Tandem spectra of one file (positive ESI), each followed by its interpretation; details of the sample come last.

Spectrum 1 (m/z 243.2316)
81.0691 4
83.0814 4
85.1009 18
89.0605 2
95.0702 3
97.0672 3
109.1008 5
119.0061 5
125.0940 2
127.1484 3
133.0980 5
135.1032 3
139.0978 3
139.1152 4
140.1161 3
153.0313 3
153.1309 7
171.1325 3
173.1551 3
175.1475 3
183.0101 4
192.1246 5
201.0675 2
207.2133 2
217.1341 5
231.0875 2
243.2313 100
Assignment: Fragments: 109.1008 C8H13+, 85.1009 C6H13+. Ion C15H31O2+, likely [M+H]+ of C15H30O2; structure open. RT 9.4 min.

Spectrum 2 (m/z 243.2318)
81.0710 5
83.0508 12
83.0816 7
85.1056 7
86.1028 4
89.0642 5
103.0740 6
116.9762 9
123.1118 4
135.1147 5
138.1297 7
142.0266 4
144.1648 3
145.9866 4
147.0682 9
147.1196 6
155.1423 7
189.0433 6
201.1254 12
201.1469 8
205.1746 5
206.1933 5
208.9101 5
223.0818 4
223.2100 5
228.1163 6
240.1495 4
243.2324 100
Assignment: Ion C15H31O2+, likely [M+H]+ of C15H30O2; structure open. RT 9.4 min.

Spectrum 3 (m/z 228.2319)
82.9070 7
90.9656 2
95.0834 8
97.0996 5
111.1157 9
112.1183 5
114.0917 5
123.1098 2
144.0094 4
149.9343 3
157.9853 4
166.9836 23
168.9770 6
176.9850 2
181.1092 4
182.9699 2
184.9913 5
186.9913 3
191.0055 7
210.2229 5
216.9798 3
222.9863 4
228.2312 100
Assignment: Ion formula probably C14H30NO+. A better scan would help confirm this. RT 9.4 min.

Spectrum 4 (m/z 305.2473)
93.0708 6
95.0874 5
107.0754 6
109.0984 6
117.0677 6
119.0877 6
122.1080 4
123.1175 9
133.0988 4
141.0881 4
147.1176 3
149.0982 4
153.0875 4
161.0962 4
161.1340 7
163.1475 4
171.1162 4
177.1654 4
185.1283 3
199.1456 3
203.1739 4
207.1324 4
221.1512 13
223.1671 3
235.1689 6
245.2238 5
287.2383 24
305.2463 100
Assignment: Composition C20H33O2+; not identified further. RT 9.5 min.

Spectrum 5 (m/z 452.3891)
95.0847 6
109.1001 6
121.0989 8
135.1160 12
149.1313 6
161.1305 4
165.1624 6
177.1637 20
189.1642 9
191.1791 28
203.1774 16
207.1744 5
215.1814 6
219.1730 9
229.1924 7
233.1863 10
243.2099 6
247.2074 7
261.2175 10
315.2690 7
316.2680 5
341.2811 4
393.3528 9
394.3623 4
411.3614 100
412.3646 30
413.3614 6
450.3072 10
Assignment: Fragments with one fitting formula: 135.1160 C10H15+, 95.0847 C7H11+. RT 9.5 min.

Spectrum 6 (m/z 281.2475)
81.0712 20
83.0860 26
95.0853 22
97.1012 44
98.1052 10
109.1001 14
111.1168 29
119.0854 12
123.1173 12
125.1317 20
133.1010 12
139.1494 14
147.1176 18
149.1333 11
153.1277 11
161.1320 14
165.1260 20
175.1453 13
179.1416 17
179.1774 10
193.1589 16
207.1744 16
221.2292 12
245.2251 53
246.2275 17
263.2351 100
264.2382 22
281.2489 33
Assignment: Losses from the precursor: 2 H2O to 245.2251. Composition C18H33O2+; not identified further. A better scan would help confirm this. RT 9.5 min.

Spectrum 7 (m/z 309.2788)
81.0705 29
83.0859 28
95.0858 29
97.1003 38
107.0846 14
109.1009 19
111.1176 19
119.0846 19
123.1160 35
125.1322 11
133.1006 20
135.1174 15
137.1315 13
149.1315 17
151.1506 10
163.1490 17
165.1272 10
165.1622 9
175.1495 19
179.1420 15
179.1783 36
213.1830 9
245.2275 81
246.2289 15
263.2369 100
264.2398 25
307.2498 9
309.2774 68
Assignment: Losses from the precursor: C2H6O to 263.2369. Fragment formulas: 263.2369 C18H31O+, 179.1783 C13H23+, 97.1003 C7H13+. Ion C20H37O2+, likely [M+H]+ of C20H36O2; structure open. Likely class: Fatty Acyls. RT 9.5 min.

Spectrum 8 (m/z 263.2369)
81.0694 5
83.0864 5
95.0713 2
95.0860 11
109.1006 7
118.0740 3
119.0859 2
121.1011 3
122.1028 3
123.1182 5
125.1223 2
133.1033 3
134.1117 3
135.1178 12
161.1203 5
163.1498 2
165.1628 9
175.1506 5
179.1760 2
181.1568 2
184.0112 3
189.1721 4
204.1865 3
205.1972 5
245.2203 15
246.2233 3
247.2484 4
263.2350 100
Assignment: Assigned ions: 165.1628 C12H21+, 109.1006 C8H13+, 95.0860 C7H11+. Composition C18H31O+; not identified further. May be an in-source fragment. RT 9.5 min.

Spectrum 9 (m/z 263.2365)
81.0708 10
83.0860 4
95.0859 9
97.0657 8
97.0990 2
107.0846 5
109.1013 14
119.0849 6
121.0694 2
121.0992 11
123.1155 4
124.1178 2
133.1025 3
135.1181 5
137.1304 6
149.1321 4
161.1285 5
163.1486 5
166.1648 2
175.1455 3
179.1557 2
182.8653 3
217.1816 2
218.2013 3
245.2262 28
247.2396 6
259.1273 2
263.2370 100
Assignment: Losses from the precursor: H2O to 245.2262. Composition C18H31O+; not identified further. A better scan would help confirm this. RT 9.6 min.

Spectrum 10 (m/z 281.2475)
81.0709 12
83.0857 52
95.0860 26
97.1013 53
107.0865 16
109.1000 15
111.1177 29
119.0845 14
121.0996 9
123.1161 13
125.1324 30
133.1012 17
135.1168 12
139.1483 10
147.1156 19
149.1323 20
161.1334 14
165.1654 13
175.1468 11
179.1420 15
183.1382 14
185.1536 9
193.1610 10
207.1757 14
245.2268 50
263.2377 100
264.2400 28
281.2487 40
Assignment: Losses from the precursor: H2O to 263.2377, 2 H2O to 245.2268. Assigned ions: 263.2377 C18H31O+, 245.2268 C18H29+, 125.1324 C9H17+, 111.1177 C8H15+, 97.1013 C7H13+, 83.0857 C6H11+. Ion C18H33O2+, likely [M+H]+ of C18H32O2; structure open. Likely class: Fatty Acyls. RT 9.6 min.

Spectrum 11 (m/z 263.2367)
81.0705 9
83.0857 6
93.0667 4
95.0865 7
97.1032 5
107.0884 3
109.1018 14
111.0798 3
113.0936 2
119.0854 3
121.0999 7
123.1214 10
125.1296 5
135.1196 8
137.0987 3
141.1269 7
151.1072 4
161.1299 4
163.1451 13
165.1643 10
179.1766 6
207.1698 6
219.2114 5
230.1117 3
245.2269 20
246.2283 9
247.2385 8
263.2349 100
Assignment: Losses from the precursor: H2O to 245.2269. Fragments with one fitting formula: 165.1643 C12H21+, 109.1018 C8H13+, 81.0705 C6H9+. RT 9.6 min.

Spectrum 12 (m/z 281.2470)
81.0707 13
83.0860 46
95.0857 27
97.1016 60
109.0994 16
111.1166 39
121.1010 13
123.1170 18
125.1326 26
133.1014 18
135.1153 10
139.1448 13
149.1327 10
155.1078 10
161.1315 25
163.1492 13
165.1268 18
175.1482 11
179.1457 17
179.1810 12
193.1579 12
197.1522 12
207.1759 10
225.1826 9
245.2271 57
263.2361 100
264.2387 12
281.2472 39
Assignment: Losses from the precursor: H2O to 263.2361. Fragment formulas: 263.2361 C18H31O+, 245.2271 C18H29+, 97.1016 C7H13+. Ion C18H33O2+, likely [M+H]+ of C18H32O2; structure open. Likely class: Fatty Acyls. RT 9.6 min.

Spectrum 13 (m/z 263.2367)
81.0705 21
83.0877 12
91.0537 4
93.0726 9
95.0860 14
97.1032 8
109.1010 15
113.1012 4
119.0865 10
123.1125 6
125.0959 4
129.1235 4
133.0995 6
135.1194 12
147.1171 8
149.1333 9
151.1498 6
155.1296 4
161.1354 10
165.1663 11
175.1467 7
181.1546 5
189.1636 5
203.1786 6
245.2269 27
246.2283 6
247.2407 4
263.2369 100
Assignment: Losses from the precursor: H2O to 245.2269. Composition C18H31O+; not identified further. A better scan would help confirm this. RT 9.6 min.

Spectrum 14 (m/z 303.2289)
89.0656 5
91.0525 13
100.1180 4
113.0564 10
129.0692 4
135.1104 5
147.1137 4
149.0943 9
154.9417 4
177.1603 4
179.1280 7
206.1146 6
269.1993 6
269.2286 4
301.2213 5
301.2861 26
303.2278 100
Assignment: Composition C18H32NaO2+; not identified further. This ion alone may not settle the call. RT 9.6 min.

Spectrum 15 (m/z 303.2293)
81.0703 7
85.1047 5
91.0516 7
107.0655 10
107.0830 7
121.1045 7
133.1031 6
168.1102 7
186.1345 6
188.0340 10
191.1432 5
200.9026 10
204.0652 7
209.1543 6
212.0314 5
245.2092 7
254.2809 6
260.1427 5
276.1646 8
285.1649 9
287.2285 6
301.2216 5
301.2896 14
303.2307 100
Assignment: Composition C18H32NaO2+; not identified further. This ion alone may not settle the call. RT 9.6 min.

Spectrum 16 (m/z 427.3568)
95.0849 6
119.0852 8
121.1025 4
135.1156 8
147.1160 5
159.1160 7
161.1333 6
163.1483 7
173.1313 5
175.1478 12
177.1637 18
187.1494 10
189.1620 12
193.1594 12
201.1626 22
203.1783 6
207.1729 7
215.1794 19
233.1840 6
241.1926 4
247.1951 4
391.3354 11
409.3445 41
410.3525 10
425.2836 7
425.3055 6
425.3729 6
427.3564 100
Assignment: Losses from the precursor: H2O to 409.3445, 2 H2O to 391.3354. Fragment formulas: 409.3445 C29H45O+, 215.1794 C16H23+, 201.1626 C15H21+, 177.1637 C13H21+. Ion C29H47O2+, likely [M+H]+ of C29H46O2; structure open. RT 9.7 min.

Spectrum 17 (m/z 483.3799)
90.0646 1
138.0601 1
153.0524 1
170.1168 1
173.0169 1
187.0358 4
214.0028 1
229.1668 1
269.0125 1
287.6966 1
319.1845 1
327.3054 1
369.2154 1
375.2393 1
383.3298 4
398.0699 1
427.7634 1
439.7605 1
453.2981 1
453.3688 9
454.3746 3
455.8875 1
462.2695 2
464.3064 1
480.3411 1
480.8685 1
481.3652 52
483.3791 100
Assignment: Losses from the precursor: CH2O to 453.3688. Ion formula probably C30H52NaO3+. A better scan would help confirm this. RT 9.7 min.

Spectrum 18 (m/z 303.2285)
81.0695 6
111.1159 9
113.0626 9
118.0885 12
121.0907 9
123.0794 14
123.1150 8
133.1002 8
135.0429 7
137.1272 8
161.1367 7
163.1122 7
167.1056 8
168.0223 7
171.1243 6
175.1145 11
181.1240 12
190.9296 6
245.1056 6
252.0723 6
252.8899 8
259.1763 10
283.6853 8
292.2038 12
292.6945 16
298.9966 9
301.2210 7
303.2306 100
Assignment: Composition C18H32NaO2+; not identified further. This ion alone may not settle the call. RT 9.7 min.

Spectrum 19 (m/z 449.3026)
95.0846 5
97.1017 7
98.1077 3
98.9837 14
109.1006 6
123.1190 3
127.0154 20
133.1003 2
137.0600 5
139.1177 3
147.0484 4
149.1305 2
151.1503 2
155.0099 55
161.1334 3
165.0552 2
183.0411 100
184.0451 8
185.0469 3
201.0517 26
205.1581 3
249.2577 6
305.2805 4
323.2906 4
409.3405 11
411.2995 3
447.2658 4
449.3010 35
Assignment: Ion formula probably C23H46O6P+. RT 9.7 min.
Ranked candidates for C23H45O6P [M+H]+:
- CCCCCC=CCC=CCCCCCCCCOCC(O)COP(=O)(O)OCC (in silico): 0.10
- CCCCCCCCC=CCCCCCCCC1OCC(COP(=O)(OC)OC)O1: 0.05
- not listed: 0.85

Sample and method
MS platform: maXis
Run type: pooled QC
Dataset: CalTech murine model autism study
Keywords: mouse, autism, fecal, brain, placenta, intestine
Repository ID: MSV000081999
